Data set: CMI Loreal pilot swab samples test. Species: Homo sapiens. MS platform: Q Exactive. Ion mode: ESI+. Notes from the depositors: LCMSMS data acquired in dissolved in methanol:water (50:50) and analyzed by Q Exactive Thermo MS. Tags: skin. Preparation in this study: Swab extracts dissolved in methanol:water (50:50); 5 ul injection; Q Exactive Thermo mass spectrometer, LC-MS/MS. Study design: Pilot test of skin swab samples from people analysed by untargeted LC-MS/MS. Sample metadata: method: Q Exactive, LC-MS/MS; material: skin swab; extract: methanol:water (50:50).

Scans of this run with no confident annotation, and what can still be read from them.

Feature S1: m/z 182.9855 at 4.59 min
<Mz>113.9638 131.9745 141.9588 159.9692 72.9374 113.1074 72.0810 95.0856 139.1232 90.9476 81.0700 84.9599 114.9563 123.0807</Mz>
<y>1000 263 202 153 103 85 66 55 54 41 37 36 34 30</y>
Reads as inorganic or metal-containing ion.

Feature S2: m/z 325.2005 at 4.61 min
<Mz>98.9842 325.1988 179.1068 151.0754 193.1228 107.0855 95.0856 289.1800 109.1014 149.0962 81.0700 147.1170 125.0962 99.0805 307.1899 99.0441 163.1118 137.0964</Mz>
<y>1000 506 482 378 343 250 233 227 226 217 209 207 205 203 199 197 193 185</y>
Neutral losses: H2O to 307.1899, 2 H2O to 289.1800. Small ions: 163.1118 C11H15O+, 151.0754 C9H11O2+, 149.0962 C10H13O+, 147.1170 C11H15+, 137.0964 C9H13O+, 125.0962 C8H13O+, 109.1014 C8H13+, 107.0855 C8H11+, 99.0805 C6H11O+, 99.0441 C5H7O2+, 95.0856 C7H11+, 81.0700 C6H9+.

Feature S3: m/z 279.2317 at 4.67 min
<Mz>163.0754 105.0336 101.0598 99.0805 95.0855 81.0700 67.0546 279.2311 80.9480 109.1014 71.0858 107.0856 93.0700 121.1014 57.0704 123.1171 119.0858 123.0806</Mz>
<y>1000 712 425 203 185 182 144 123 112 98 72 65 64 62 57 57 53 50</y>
Composition C18H31O2+; not identified further.
Peak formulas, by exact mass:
- m/z 57.0704 C4H9+
- m/z 67.0546 C5H7+
- m/z 71.0858 C5H11+
- m/z 81.0700 C6H9+
- m/z 93.0700 C7H9+
- m/z 95.0855 C7H11+
- m/z 99.0805 C6H11O+
- m/z 101.0598 C5H9O2+
- m/z 105.0336 C7H5O+
- m/z 107.0856 C8H11+
- m/z 109.1014 C8H13+
- m/z 119.0858 C9H11+
- m/z 121.1014 C9H13+
- m/z 123.0806 C8H11O+
- m/z 123.1171 C9H15+
- m/z 279.2311 C18H31O2+ precursor

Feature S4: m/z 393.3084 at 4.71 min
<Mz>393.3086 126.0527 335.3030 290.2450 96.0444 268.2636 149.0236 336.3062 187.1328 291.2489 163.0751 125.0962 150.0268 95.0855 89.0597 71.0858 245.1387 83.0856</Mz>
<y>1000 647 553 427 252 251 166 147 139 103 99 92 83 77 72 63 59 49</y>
Tentatively Myristamidopropyl betaine, CCCCCCCCCCCCCC(=O)NCCC[N+](C)(C)CC(=O)[O-] or a related isomer (C21H42N2O3, [M+Na]+). Class: Carboxylic acids and derivatives. This scan alone may not settle the call.
Possible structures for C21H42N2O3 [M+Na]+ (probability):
- Myristamidopropyl betaine, CCCCCCCCCCCCCC(=O)NCCC[N+](C)(C)CC(=O)[O-], p=69%
- not listed, p=31%
Peak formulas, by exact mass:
- m/z 71.0858 C5H11+
- m/z 83.0856 C6H11+
- m/z 95.0855 C7H11+
- m/z 96.0444 C5H6NO+
- m/z 125.0962 C8H13O+
- m/z 126.0527 C4H9NNaO2+
- m/z 163.0751 C10H11O2+
- m/z 187.1328 C10H19O3+
- m/z 268.2636 C17H34NO+
- m/z 290.2450 C17H33NNaO+
- m/z 335.3030 C19H40N2NaO+
- m/z 393.3086 C21H42N2NaO3+ precursor

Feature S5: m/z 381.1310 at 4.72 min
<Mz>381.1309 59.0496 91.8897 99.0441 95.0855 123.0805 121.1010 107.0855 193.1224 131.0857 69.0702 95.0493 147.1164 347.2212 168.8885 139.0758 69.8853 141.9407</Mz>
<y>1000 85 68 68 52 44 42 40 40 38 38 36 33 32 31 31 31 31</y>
Best ion formula, uncertain: C20H22NaO6+. This scan alone may not settle the call.
Possible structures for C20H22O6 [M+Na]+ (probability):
- Columbin, CC12CC(c3ccoc3)OC(=O)C1CCC1(C)C2C2C=CC1(O)C(=O)O2, p=13%
- not listed, p=87%
Peak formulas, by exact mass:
- m/z 59.0496 C3H7O+
- m/z 69.0702 C5H9+
- m/z 95.0493 C6H7O+
- m/z 95.0855 C7H11+
- m/z 99.0441 C5H7O2+
- m/z 107.0855 C8H11+
- m/z 121.1010 C9H13+
- m/z 123.0805 C8H11O+
- m/z 131.0857 C10H11+
- m/z 139.0758 C8H11O2+
- m/z 147.1164 C11H15+
- m/z 193.1224 C12H17O2+
- m/z 381.1309 C20H22NaO6+ precursor

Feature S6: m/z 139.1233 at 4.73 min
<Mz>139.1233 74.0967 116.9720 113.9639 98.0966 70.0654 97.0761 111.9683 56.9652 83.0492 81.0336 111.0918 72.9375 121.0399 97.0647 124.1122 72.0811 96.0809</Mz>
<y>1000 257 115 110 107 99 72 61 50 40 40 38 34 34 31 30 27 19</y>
Best ion formula, uncertain: C8H15N2+. The call may need more than this one scan.
Peak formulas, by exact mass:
- m/z 70.0654 C4H8N+
- m/z 72.0811 C4H10N+
- m/z 74.0967 C4H12N+
- m/z 96.0809 C6H10N+
- m/z 97.0761 C5H9N2+
- m/z 98.0966 C6H12N+
- m/z 111.0918 C6H11N2+
- m/z 139.1233 C8H15N2+ precursor

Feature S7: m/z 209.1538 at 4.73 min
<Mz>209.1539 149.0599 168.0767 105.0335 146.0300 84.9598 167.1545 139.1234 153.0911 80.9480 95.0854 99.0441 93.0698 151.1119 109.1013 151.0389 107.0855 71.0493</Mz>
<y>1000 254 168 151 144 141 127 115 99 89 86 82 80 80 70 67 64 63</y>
Neutral losses: C4H8 to 153.0911. Small ions: 167.1545 C10H19N2+, 153.0911 C9H13O2+, 151.1119 C10H15O+, 139.1234 C8H15N2+, 109.1013 C8H13+, 107.0855 C8H11+, 99.0441 C5H7O2+, 95.0854 C7H11+, 93.0698 C7H9+, 71.0493 C4H7O+.

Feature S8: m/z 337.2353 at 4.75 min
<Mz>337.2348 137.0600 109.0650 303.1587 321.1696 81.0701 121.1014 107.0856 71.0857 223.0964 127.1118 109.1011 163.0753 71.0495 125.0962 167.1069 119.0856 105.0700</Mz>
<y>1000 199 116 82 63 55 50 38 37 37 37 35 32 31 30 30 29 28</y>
C18H34NaO4+; most likely C18H34O4 as [M+Na]+. No structure assigned. This ion alone may not settle the call.
Peak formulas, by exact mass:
- m/z 71.0495 C4H7O+
- m/z 71.0857 C5H11+
- m/z 81.0701 C6H9+
- m/z 105.0700 C8H9+
- m/z 107.0856 C8H11+
- m/z 109.0650 C7H9O+
- m/z 109.1011 C8H13+
- m/z 119.0856 C9H11+
- m/z 121.1014 C9H13+
- m/z 125.0962 C8H13O+
- m/z 127.1118 C8H15O+
- m/z 137.0600 C8H9O2+
- m/z 167.1069 C10H15O2+
- m/z 337.2348 C18H34NaO4+ precursor

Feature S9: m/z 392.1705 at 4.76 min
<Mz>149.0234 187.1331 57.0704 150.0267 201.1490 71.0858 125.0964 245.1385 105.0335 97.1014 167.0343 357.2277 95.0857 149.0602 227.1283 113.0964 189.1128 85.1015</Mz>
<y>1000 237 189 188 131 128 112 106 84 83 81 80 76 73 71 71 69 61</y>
C20H26NO7+; most likely C20H22O7 as [M+NH4]+. No structure assigned.
Peak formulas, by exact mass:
- m/z 57.0704 C4H9+
- m/z 71.0858 C5H11+
- m/z 85.1015 C6H13+
- m/z 95.0857 C7H11+
- m/z 97.1014 C7H13+
- m/z 105.0335 C7H5O+
- m/z 113.0964 C7H13O+
- m/z 125.0964 C8H13O+
- m/z 149.0234 C8H5O3+
- m/z 149.0602 C9H9O2+
- m/z 167.0343 C8H7O4+
- m/z 187.1331 C10H19O3+
- m/z 189.1128 C9H17O4+
- m/z 201.1490 C11H21O3+
- m/z 227.1283 C12H19O4+
- m/z 245.1385 C12H21O5+

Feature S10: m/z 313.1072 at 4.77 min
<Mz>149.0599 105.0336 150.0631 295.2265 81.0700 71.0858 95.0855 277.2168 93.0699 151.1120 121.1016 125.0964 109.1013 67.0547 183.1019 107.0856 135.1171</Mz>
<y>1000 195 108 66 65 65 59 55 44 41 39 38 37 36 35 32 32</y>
C18H17O5+; most likely C18H16O5 as [M+H]+. No structure assigned.
Peak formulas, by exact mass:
- m/z 81.0700 C6H9+
- m/z 93.0699 C7H9+
- m/z 95.0855 C7H11+
- m/z 105.0336 C7H5O+
- m/z 149.0599 C9H9O2+

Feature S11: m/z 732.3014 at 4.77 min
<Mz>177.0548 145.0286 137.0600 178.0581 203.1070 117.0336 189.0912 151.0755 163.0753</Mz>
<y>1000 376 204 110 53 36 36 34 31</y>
[M+NH4]+ of C40H42O12; best candidate, uncertain: COc1cc(C=CC(=O)OCC(Cc2ccc(O)c(OC)c2)C(COC(=O)C=Cc2ccc(O)c(OC)c2)Cc2ccc(O)c(OC)c2)ccc1O. Class: Dibenzylbutane lignans.
Possible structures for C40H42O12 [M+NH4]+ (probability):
- COc1cc(C=CC(=O)OCC(Cc2ccc(O)c(OC)c2)C(COC(=O)C=Cc2ccc(O)c(OC)c2)Cc2ccc(O)c(OC)c2)ccc1O, p=65%
- COc1ccc(C=CC(=O)OCC(Cc2ccc(O)c(OC)c2)C(COC(=O)C=Cc2ccc(O)c(OC)c2)Cc2ccc(O)c(OC)c2)cc1O, p=7%
- not listed, p=28%
Peak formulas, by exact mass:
- m/z 137.0600 C8H9O2+
- m/z 145.0286 C9H5O2+
- m/z 177.0548 C10H9O3+
- m/z 203.1070 C13H15O2+

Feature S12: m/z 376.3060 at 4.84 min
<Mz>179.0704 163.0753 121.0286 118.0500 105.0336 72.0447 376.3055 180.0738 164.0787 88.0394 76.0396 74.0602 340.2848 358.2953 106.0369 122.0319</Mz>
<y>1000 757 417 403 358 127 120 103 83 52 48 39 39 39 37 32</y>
C20H42NO5+; most likely C20H41NO5 as [M+H]+. No structure assigned.
Peak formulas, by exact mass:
- m/z 72.0447 C3H6NO+
- m/z 76.0396 C2H6NO2+
- m/z 88.0394 C3H6NO2+
- m/z 105.0336 C7H5O+
- m/z 118.0500 C4H8NO3+
- m/z 121.0286 C7H5O2+
- m/z 163.0753 C10H11O2+
- m/z 376.3055 C20H42NO5+ precursor

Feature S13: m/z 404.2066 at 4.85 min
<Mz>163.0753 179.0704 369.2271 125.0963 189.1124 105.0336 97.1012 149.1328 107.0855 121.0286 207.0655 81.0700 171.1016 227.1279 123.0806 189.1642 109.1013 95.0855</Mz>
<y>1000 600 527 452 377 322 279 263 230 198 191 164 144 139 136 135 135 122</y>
Composition C22H30NO6+; not identified further. This scan alone may not settle the call.
Peak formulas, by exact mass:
- m/z 81.0700 C6H9+
- m/z 95.0855 C7H11+
- m/z 97.1012 C7H13+
- m/z 105.0336 C7H5O+
- m/z 107.0855 C8H11+
- m/z 109.1013 C8H13+
- m/z 121.0286 C7H5O2+
- m/z 123.0806 C8H11O+
- m/z 125.0963 C8H13O+
- m/z 149.1328 C11H17+
- m/z 163.0753 C10H11O2+
- m/z 171.1016 C9H15O3+
- m/z 179.0704 C10H11O3+
- m/z 189.1124 C9H17O4+
- m/z 189.1642 C14H21+
- m/z 207.0655 C11H11O4+
- m/z 227.1279 C12H19O4+

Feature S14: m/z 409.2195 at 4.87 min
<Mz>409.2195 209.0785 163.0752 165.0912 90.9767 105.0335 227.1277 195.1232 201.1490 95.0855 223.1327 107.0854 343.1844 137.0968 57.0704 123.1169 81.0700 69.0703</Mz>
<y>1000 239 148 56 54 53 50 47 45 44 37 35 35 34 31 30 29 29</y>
Best ion formula, uncertain: C20H34NaO7+.
Peak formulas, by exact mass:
- m/z 57.0704 C4H9+
- m/z 69.0703 C5H9+
- m/z 81.0700 C6H9+
- m/z 95.0855 C7H11+
- m/z 105.0335 C7H5O+
- m/z 107.0854 C8H11+
- m/z 123.1169 C9H15+
- m/z 137.0968 C9H13O+
- m/z 163.0752 C10H11O2+
- m/z 165.0912 C10H13O2+
- m/z 195.1232 C8H19O5+
- m/z 201.1490 C11H21O3+
- m/z 209.0785 C9H14NaO4+
- m/z 223.1327 C13H19O3+
- m/z 227.1277 C12H19O4+
- m/z 409.2195 C20H34NaO7+ precursor

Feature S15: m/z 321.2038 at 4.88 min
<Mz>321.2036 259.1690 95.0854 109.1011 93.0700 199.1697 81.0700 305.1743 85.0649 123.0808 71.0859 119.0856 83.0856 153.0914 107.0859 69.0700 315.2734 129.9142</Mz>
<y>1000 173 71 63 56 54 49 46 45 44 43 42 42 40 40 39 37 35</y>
C17H30NaO4+; most likely C17H30O4 as [M+Na]+. No structure assigned. This ion alone may not settle the call.
Peak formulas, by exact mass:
- m/z 69.0700 C5H9+
- m/z 71.0859 C5H11+
- m/z 81.0700 C6H9+
- m/z 83.0856 C6H11+
- m/z 85.0649 C5H9O+
- m/z 93.0700 C7H9+
- m/z 95.0854 C7H11+
- m/z 107.0859 C8H11+
- m/z 109.1011 C8H13+
- m/z 119.0856 C9H11+
- m/z 123.0808 C8H11O+
- m/z 153.0914 C9H13O2+
- m/z 199.1697 C12H23O2+
- m/z 321.2036 C17H30NaO4+ precursor

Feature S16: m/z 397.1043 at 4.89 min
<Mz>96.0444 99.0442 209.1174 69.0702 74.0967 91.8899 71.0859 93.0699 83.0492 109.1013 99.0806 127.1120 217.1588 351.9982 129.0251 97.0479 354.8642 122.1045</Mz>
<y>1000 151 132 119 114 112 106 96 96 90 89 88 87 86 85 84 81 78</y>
Composition C20H22KO6+; not identified further. This ion alone may not settle the call.

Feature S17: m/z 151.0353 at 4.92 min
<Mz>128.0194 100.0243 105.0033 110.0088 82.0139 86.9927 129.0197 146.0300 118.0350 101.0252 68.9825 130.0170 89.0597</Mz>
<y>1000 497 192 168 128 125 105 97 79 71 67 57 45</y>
Reads as magnesium adduct ion (MgC5H7N2O2+).

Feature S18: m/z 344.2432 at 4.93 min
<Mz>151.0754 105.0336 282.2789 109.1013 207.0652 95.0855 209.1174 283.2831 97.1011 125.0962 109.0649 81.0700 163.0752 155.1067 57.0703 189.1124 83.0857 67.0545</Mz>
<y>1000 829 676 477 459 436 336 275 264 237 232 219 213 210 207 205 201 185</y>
Best ion formula, uncertain: C18H34NO5+.
Peak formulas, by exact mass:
- m/z 57.0703 C4H9+
- m/z 67.0545 C5H7+
- m/z 81.0700 C6H9+
- m/z 83.0857 C6H11+
- m/z 95.0855 C7H11+
- m/z 97.1011 C7H13+
- m/z 105.0336 C7H5O+
- m/z 109.0649 C7H9O+
- m/z 109.1013 C8H13+
- m/z 125.0962 C8H13O+
- m/z 151.0754 C9H11O2+
- m/z 155.1067 C9H15O2+
- m/z 163.0752 C10H11O2+
- m/z 189.1124 C9H17O4+

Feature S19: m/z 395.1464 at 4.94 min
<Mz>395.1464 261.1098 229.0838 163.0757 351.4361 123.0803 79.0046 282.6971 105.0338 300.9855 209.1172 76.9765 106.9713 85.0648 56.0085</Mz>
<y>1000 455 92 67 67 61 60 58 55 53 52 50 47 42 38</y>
Best ion formula, uncertain: C21H24NaO6+.
Peak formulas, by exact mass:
- m/z 85.0648 C5H9O+
- m/z 105.0338 C7H5O+
- m/z 123.0803 C8H11O+
- m/z 163.0757 C10H11O2+
- m/z 209.1172 C12H17O3+
- m/z 229.0838 C12H14NaO3+
- m/z 261.1098 C13H18NaO4+
- m/z 395.1464 C21H24NaO6+ precursor

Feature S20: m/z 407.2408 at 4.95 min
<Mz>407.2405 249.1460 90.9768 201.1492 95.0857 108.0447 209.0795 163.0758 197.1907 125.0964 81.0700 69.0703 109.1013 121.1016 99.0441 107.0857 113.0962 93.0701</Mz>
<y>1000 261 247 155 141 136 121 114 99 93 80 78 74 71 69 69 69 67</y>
Small ions: 125.0964 C8H13O+, 121.1016 C9H13+, 113.0962 C7H13O+, 109.1013 C8H13+, 108.0447 C6H6NO+, 107.0857 C8H11+, 99.0441 C5H7O2+, 95.0857 C7H11+, 93.0701 C7H9+, 81.0700 C6H9+, 69.0703 C5H9+.

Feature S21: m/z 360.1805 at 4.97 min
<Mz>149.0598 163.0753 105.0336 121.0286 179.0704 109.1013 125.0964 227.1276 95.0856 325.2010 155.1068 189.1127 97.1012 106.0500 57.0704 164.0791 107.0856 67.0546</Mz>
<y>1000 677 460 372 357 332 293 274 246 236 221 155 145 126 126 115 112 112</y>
C20H26NO5+; most likely C20H25NO5 as [M+H]+. No structure assigned.
Peak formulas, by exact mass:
- m/z 57.0704 C4H9+
- m/z 67.0546 C5H7+
- m/z 95.0856 C7H11+
- m/z 97.1012 C7H13+
- m/z 105.0336 C7H5O+
- m/z 106.0500 C3H8NO3+
- m/z 107.0856 C8H11+
- m/z 109.1013 C8H13+
- m/z 121.0286 C7H5O2+
- m/z 125.0964 C8H13O+
- m/z 149.0598 C9H9O2+
- m/z 155.1068 C9H15O2+
- m/z 163.0753 C10H11O2+
- m/z 179.0704 C10H11O3+
- m/z 189.1127 C9H17O4+
- m/z 227.1276 C12H19O4+

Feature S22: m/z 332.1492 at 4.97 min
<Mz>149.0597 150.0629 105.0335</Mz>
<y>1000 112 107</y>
Likely Diethylene glycol dibenzoate, O=C(OCCOCCOC(=O)c1ccccc1)c1ccccc1 or a close isomer (C18H18O5, [M+NH4]+). Class: Benzene and substituted derivatives.
Possible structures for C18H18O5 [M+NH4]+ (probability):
- Diethylene glycol dibenzoate, O=C(OCCOCCOC(=O)c1ccccc1)c1ccccc1, p=49%
- not listed, p=51%
Peak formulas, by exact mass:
- m/z 105.0335 C7H5O+
- m/z 149.0597 C9H9O2+

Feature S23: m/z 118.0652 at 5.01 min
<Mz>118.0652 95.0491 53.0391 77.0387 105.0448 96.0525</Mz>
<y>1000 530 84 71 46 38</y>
Best ion formula, uncertain: C8H8N+.

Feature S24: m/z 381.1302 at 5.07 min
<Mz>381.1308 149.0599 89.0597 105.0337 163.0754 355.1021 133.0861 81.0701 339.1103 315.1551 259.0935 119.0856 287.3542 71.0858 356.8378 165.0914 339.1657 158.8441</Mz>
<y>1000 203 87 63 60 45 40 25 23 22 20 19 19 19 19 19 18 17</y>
Best ion formula, uncertain: C20H22NaO6+. This scan alone may not settle the call.
Peak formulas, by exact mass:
- m/z 71.0858 C5H11+
- m/z 81.0701 C6H9+
- m/z 89.0597 C4H9O2+
- m/z 105.0337 C7H5O+
- m/z 119.0856 C9H11+
- m/z 133.0861 C6H13O3+
- m/z 149.0599 C9H9O2+
- m/z 163.0754 C10H11O2+
- m/z 165.0914 C10H13O2+
- m/z 259.0935 C13H16NaO4+
- m/z 381.1308 C20H22NaO6+ precursor

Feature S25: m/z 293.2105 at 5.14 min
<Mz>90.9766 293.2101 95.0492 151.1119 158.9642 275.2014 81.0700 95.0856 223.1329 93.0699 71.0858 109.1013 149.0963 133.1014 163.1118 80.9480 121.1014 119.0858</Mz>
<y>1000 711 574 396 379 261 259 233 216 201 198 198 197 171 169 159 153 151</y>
Composition C18H29O3+; not identified further. This scan alone may not settle the call.
Peak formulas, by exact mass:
- m/z 71.0858 C5H11+
- m/z 81.0700 C6H9+
- m/z 93.0699 C7H9+
- m/z 95.0492 C6H7O+
- m/z 95.0856 C7H11+
- m/z 109.1013 C8H13+
- m/z 119.0858 C9H11+
- m/z 121.1014 C9H13+
- m/z 133.1014 C10H13+
- m/z 149.0963 C10H13O+
- m/z 151.1119 C10H15O+
- m/z 163.1118 C11H15O+
- m/z 223.1329 C13H19O3+
- m/z 275.2014 C18H27O2+
- m/z 293.2101 C18H29O3+ precursor
